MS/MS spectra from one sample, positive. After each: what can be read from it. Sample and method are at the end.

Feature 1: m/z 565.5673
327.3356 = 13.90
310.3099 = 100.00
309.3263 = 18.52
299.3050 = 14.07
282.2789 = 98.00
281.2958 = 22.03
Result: Unknown. RT 8.3 min.

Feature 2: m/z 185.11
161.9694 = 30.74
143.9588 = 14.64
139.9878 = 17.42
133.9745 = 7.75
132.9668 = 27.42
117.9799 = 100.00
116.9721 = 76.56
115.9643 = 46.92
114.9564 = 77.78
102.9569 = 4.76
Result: Reads as inorganic or metal-containing ion. Confidence 0.80. RT 8.3 min.

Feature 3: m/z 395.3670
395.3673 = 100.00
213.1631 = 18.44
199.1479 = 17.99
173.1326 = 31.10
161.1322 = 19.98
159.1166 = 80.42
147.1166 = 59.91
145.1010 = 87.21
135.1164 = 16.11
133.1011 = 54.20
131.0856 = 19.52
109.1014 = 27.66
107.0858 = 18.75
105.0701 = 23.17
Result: Fragments with one fitting formula: 173.1326 C13H17+, 159.1166 C12H15+, 147.1166 C11H15+, 145.1010 C11H13+, 133.1011 C10H13+. RT 8.4 min.

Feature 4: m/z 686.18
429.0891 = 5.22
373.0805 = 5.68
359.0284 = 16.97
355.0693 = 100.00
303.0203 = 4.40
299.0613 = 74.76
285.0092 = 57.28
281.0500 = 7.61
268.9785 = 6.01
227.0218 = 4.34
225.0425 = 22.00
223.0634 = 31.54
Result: Reads as siloxane background ion. Confidence 0.95. RT 8.4 min.

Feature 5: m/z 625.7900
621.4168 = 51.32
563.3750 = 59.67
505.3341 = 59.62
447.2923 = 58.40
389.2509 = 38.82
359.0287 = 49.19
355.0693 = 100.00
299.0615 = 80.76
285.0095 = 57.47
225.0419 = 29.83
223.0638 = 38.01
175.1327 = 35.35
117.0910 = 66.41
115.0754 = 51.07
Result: Fragments with one fitting formula: 117.0910 C6H13O2+, 115.0754 C6H11O2+. RT 8.4 min.

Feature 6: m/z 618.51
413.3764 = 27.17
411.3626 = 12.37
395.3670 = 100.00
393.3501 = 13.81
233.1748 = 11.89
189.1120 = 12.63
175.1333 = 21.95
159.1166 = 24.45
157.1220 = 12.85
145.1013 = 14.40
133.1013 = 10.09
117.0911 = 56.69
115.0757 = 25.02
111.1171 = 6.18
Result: Fragments with one fitting formula: 159.1166 C12H15+, 157.1220 C9H17O2+, 145.1013 C11H13+, 117.0911 C6H13O2+, 115.0757 C6H11O2+. RT 8.4 min.

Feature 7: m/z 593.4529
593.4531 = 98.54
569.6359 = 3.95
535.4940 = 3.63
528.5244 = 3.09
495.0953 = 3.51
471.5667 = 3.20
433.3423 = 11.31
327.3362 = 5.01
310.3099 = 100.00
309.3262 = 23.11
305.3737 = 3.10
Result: Unknown. RT 8.4 min.

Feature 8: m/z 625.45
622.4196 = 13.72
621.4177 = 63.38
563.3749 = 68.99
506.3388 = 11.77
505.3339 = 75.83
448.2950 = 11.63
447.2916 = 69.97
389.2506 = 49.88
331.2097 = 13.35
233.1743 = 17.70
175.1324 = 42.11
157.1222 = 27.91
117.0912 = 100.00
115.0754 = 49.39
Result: Fragments with one fitting formula: 157.1222 C9H17O2+, 117.0912 C6H13O2+, 115.0754 C6H11O2+. RT 8.4 min.

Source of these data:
Listed for the study as a whole: Homo sapiens, Felis catus
Instrument: qExactive
Method: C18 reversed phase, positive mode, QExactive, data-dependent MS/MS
Extract: 70% methanol swab extract
Dataset: Fermentation Festival Samples GNPS
